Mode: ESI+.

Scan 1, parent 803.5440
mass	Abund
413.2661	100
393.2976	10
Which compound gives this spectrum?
Best ion formula, uncertain: C48H76NaO8+. Likely class: Steroids and steroid derivatives. RT 565 s.
Peak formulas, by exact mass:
413.2661 = C24H38NaO4+
393.2976 = C22H42NaO4+

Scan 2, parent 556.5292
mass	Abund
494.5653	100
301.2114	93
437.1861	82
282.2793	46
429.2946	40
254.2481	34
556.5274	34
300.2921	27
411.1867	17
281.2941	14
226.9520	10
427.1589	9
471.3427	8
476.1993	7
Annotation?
Best ion formula, uncertain: C34H70NO4+. Some main peaks are unassigned, so the spectrum may be mixed. RT 595 s.

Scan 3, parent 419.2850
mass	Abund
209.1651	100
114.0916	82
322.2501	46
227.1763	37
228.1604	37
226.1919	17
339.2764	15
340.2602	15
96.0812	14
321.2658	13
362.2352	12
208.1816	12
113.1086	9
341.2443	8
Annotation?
By mass alone: 114.0916 C6H12NO+, 96.0812 C6H10N+. No confident formula. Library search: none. RT 219 s.

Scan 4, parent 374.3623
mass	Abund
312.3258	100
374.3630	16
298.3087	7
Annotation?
Best ion formula, uncertain: C22H48NO3+. RT 448 s.
Peak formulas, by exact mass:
374.3630 = precursor
312.3258 = C20H42NO+ (C2H6O2 lost)

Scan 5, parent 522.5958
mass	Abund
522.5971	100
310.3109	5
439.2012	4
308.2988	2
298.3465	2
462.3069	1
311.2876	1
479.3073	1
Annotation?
Best ion formula, uncertain: C36H76N+. A better scan would help confirm this. RT 604 s.

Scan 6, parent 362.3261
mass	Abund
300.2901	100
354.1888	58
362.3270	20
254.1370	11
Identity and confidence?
The ion is C20H44NO4+. A better scan would help confirm this. RT 355 s.
Possible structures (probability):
0.07 CCCCCCCCCCCCN(CCOCCO)CCOCCO as [M+H]+
0.03 2-dodecoxyethyl-tris(2-hydroxyethyl)azanium, CCCCCCCCCCCCOCC[N+](CCO)(CCO)CCO as [M]+
0.90 something else
Peak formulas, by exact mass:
362.3270 = precursor
300.2901 = C18H38NO2+ (C2H6O2 lost)

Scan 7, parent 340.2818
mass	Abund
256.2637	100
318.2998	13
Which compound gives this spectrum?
Ion C18H39NNaO3+, likely [M+Na]+ of C18H39NO3; structure open. Likely class: Organonitrogen compounds. Another ion of the same compound would help confirm this. RT 353 s.
Peak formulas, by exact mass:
256.2637 = C16H34NO+ (C2H5NaO2 lost)

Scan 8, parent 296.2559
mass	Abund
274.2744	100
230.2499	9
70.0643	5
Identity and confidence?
Best ion formula, uncertain: C16H35NNaO2+. Some main peaks are unassigned, so the spectrum may be mixed. RT 350 s.

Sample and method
Species: Bacillus
Instrument: Waters Vion IMS QTof
Extract: ethyl acetate
Strain: Bacillus phylogenetic group B1
Material: fermentation broth supernatant
Sample metadata: chromatography: Reversed phase; ACQUITY UPLC BEH C18 (50 x 2.1mm,1.7um)
Project: Metabolomics and Molecular Networking-Guided Screening of Bacillus-Derived Bioactive Compounds Against a Highly Lethal Vibrio Species
Accession: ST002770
